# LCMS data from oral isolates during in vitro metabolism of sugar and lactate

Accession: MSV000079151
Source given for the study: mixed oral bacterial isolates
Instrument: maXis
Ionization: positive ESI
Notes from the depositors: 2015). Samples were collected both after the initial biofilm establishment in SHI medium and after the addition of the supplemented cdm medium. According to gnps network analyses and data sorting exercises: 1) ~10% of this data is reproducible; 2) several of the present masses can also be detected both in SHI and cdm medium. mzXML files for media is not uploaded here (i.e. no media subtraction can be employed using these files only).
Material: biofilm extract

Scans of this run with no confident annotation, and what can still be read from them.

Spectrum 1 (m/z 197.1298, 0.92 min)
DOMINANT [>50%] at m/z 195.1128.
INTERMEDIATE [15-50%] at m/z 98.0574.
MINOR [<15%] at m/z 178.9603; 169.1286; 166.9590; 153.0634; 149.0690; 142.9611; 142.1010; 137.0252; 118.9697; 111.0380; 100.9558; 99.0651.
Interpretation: Tentative composition C10H17N2O2+.

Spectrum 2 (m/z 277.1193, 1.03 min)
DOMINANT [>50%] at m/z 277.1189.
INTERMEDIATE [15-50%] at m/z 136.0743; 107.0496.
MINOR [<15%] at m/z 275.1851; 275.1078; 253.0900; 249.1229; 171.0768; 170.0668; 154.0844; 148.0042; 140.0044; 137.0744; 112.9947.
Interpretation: Losses from the precursor: CO to 249.1229. Fragment formulas: 136.0743 C8H10NO+, 107.0496 C7H7O+. Tentative composition C14H17N2O4+.

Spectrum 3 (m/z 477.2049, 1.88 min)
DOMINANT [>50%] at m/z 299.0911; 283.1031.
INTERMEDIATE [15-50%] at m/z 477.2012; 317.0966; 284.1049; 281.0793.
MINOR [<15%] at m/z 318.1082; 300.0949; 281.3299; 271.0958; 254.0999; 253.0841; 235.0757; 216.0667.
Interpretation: Formula candidates: C27H29N2O6+ 0.09.

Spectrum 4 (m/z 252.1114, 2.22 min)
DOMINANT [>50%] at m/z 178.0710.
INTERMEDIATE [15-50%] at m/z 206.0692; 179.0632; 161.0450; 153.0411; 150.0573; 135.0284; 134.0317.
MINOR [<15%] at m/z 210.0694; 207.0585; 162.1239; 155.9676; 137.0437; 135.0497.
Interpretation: Losses from the precursor: C2H6O to 206.0692, C3H9NO2 to 161.0450.

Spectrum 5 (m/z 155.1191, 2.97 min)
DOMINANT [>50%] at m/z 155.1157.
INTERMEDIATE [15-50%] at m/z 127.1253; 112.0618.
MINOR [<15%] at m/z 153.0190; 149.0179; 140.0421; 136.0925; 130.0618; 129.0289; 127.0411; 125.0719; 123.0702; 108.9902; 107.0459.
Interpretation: The ion is C8H15N2O+. Possibly formed in the source.

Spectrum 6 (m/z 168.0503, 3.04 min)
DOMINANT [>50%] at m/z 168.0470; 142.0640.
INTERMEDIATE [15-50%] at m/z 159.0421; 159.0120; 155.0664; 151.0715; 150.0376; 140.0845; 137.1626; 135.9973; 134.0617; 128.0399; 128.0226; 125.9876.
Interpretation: Losses from the precursor: H2O to 150.0376, H2S to 134.0617.

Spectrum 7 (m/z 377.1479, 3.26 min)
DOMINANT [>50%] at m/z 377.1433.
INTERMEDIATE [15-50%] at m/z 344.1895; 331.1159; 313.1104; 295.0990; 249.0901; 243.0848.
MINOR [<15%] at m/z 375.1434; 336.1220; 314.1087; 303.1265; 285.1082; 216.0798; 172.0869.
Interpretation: [M+H]+ of C17H20N4O6; best candidate, uncertain: Riboflavin, Cc1cc2nc3c(=O)[nH]c(=O)nc-3n(CC(O)C(O)C(O)CO)c2cc1C. Class: Pteridines and derivatives. Confidence 0.61.
Possible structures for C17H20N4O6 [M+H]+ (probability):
Riboflavin, Cc1cc2nc3c(=O)[nH]c(=O)nc-3n(CC(O)C(O)C(O)CO)c2cc1C (61%)
Cc1ccc2c(nc3c(=O)[nH]c(=O)nc-3n2CC(O)C(O)C(O)CO)c1C (4%)
none of these (35%)

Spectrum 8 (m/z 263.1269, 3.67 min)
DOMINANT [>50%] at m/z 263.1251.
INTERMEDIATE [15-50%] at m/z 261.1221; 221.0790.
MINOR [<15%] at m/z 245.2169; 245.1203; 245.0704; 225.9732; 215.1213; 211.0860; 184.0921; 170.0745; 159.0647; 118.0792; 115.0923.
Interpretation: Losses from the precursor: C3H6 to 221.0790, CH4S to 215.1213.

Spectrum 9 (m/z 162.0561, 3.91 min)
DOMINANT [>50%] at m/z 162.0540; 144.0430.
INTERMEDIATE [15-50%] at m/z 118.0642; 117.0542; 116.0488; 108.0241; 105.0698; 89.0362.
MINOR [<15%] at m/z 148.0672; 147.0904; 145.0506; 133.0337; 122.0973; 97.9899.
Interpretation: Losses from the precursor: CO2 to 118.0642, CH2O2 to 116.0488. Ion C9H8NO2+, likely [M+H]+ of C9H7NO2; structure open.

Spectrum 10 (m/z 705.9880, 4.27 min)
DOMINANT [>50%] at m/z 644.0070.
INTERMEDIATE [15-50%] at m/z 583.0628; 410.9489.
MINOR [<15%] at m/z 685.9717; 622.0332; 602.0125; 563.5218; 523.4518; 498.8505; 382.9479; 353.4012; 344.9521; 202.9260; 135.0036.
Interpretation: Losses from the precursor: HF to 685.9717.

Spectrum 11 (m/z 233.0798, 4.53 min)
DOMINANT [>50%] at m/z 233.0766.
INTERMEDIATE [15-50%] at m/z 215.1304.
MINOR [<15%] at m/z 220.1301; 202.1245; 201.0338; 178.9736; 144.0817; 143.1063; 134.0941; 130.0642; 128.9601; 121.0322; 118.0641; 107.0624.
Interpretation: No confident match or formula.

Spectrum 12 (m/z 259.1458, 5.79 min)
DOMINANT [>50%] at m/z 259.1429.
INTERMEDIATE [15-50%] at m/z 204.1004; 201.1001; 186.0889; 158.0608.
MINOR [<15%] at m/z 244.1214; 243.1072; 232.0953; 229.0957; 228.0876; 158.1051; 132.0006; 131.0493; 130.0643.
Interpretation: Formula candidates: C15H19N2O2+ 0.65. If right, neutral C15H18N2O2, [M+H]+.

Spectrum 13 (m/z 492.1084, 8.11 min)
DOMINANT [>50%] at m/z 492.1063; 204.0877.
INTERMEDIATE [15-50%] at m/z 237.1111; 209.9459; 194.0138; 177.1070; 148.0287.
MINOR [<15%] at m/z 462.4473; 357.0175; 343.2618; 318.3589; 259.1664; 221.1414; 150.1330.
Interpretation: Formula candidates: C21H22N3O9S+ 0.10.

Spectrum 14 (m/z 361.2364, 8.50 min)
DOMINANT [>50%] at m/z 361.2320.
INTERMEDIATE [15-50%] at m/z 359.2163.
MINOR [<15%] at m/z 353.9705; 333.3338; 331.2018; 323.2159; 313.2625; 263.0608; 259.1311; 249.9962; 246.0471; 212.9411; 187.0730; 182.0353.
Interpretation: Unassigned.

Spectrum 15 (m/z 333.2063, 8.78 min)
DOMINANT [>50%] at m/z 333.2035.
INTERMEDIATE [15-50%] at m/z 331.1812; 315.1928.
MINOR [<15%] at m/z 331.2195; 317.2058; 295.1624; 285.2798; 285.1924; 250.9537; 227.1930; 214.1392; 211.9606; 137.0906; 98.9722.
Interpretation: Losses from the precursor: H2O to 315.1928. Tentative composition C20H29O4+. This ion alone may not settle the call.

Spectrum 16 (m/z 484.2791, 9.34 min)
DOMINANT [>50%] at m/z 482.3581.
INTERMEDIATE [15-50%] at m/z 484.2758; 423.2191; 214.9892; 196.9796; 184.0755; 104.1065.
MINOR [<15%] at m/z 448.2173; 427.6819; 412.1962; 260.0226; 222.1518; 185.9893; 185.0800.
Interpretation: By mass alone: 104.1065 C5H14NO+. Possible markers: 104.1065 (choline).

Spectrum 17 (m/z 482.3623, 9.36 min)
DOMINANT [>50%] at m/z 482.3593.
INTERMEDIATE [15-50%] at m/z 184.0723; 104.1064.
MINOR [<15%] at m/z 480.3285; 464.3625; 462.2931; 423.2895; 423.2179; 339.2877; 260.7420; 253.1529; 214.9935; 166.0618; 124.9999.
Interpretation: By mass alone: 104.1064 C5H14NO+. Possible markers: 104.1064 (choline). Formula candidates: C24H53NO6P+ 0.24.

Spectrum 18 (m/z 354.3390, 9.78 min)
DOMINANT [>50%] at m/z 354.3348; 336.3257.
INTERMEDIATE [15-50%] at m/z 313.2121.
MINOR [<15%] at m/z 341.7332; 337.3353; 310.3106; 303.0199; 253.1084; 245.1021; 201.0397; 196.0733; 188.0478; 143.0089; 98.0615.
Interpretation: Losses from the precursor: H2O to 336.3257. Assigned ions: 336.3257 C22H42NO+, 310.3106 C20H40NO+, 98.0615 C5H8NO+. Tentative composition C22H44NO2+. Confidence 0.87.

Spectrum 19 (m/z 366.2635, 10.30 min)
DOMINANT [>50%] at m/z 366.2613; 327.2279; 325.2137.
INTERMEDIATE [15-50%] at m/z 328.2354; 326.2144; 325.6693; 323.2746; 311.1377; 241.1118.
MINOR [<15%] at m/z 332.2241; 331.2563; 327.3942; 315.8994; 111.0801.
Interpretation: The ion is C19H37NNaO4+. This ion alone may not settle the call. Some main peaks are unassigned, so the spectrum may be mixed.

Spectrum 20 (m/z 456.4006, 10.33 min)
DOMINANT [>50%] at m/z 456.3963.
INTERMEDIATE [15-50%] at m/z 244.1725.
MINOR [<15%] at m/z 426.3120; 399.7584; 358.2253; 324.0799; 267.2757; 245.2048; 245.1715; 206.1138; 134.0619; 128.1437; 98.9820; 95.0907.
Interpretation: By mass alone: 128.1437 C8H18N+.

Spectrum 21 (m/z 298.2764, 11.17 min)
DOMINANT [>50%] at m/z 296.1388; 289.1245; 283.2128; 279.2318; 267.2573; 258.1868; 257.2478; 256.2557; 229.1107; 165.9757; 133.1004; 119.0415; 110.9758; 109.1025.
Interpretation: Tentative composition C18H36NO2+. Some main peaks are unassigned, so the spectrum may be mixed.

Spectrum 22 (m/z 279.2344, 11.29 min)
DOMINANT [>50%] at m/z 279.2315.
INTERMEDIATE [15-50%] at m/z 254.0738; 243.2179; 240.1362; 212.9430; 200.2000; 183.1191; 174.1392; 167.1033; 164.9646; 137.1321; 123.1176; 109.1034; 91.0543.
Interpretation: Tentative composition C18H31O2+. A better scan would help confirm this. Some main peaks are unassigned, so the spectrum may be mixed.

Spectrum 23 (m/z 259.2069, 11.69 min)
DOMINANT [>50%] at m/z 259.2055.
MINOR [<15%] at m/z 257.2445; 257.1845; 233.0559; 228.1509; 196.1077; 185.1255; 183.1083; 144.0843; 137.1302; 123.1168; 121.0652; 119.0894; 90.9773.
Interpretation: Tentative composition C16H28NaO+. This ion alone may not settle the call.

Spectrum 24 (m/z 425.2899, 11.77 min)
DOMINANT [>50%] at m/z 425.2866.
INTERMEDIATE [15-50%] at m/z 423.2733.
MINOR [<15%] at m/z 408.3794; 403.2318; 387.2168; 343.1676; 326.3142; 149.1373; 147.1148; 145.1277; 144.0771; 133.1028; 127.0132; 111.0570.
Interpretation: By mass alone: 111.0570 C5H7N2O+.

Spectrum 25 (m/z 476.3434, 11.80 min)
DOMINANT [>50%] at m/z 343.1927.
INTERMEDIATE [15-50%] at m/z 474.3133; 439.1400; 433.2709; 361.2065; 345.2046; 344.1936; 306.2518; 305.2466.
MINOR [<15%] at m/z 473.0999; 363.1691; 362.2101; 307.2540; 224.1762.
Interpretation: No confident match or formula.

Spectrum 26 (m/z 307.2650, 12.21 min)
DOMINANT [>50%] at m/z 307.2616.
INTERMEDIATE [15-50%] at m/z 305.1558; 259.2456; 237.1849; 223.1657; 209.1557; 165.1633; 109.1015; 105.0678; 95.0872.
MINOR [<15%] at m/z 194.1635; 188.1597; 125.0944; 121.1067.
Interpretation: Fragment formulas: 237.1849 C15H25O2+, 165.1633 C12H21+, 125.0944 C8H13O+, 109.1015 C8H13+, 105.0678 C8H9+. Tentative composition C20H35O2+.

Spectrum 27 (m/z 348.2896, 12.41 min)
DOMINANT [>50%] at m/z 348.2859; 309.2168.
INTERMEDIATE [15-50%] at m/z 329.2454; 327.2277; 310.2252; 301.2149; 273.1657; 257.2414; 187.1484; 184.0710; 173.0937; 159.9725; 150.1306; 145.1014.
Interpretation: Tentative composition C20H39NNaO2+. This ion alone may not settle the call. Some main peaks are unassigned, so the spectrum may be mixed.

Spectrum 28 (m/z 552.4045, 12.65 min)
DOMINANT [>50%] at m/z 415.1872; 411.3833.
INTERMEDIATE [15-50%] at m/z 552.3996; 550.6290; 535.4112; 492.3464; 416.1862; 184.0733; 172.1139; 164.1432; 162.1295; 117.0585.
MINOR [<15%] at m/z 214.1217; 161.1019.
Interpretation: Losses from the precursor: C2H8NO4P to 411.3833. Tentative composition C28H59NO7P+. A better scan would help confirm this.

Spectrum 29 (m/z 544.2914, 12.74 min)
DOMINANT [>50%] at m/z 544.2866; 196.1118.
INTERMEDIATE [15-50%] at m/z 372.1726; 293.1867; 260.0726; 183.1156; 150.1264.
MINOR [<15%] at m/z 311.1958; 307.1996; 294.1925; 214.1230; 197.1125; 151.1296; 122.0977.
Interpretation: By mass alone: 122.0977 C8H12N+. Formula candidates: C28H43NNaO8+ 0.09.
